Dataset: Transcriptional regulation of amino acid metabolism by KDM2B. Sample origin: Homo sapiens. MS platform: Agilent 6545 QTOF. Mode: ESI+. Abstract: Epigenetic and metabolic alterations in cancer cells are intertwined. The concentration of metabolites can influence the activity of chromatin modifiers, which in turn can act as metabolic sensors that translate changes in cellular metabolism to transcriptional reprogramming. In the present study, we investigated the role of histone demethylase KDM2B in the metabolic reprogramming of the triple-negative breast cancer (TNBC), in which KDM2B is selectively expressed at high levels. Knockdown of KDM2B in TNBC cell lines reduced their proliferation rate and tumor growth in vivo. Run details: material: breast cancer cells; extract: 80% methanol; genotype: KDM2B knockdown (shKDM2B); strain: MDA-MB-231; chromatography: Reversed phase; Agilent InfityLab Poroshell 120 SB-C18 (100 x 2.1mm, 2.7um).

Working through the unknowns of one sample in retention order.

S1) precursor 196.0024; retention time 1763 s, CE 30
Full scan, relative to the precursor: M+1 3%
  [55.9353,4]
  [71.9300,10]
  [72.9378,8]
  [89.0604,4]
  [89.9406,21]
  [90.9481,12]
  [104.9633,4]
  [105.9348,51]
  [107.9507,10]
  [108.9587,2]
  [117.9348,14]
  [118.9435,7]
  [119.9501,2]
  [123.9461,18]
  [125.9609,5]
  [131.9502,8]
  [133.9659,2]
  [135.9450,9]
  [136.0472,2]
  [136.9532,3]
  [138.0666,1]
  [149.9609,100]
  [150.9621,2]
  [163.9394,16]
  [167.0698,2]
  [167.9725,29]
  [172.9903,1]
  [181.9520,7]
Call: Reads as inorganic or metal-containing ion. (p = 0.80)

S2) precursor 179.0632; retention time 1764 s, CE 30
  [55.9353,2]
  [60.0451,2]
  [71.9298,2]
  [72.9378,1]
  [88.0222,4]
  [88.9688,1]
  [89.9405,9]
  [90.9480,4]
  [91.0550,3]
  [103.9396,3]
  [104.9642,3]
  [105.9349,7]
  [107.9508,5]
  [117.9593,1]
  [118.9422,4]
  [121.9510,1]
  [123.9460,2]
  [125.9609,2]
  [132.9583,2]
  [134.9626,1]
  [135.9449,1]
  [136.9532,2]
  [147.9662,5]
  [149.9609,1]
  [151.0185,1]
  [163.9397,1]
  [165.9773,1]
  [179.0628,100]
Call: Reads as inorganic or metal-containing ion. (p = 0.80)

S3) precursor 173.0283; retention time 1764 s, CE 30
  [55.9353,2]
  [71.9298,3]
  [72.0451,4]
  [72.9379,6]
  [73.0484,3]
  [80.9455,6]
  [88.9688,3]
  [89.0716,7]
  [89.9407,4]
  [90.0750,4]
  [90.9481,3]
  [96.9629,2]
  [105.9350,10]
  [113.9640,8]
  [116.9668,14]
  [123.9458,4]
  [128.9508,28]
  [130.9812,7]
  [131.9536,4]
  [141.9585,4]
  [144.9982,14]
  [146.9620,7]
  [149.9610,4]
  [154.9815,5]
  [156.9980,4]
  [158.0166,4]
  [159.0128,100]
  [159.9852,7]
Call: Reads as inorganic or metal-containing ion. (p = 0.80)

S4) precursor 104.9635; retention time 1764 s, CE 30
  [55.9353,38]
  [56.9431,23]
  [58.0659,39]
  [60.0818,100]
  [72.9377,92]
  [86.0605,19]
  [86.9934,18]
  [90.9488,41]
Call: Likely iron adduct ion: FeCH5O2+. (p = 0.97)

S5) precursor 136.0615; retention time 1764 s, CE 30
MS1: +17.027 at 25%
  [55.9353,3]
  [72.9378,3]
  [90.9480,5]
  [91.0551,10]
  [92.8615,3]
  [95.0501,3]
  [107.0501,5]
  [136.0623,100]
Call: The ion is C5H6N5+. Possibly formed in the source.

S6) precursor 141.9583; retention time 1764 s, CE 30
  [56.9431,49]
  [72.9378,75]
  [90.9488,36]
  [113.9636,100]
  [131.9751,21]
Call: Reads as inorganic or metal-containing ion. (p = 0.80)

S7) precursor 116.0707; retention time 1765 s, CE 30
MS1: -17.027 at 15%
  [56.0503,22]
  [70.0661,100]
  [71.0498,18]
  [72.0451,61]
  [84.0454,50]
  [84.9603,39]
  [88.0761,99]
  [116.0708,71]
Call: C5H10NO2+; most likely C5H9NO2 as [M+H]+. No structure assigned. (p = 0.77).
Assigned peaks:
- 56.0503 C3H6N+ (C2H4O2 lost)
- 70.0661 C4H8N+ (CH2O2 lost)
- 71.0498 C4H7O+ (CH3NO lost)
- 72.0451 C3H6NO+ (C2H4O lost)
- 84.0454 C4H6NO+ (CH4O lost)
- 88.0761 C4H10NO+ (CO lost)
- 116.0708 precursor

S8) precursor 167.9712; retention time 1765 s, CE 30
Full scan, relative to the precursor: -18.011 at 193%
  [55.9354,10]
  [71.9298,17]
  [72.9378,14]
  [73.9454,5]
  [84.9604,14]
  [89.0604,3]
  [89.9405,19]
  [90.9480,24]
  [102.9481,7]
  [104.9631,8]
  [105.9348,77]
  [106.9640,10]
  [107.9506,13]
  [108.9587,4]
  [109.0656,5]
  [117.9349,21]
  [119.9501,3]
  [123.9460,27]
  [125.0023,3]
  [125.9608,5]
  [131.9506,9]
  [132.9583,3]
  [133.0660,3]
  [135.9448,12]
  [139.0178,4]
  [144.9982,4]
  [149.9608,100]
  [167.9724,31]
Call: Reads as inorganic or metal-containing ion. (p = 0.80)
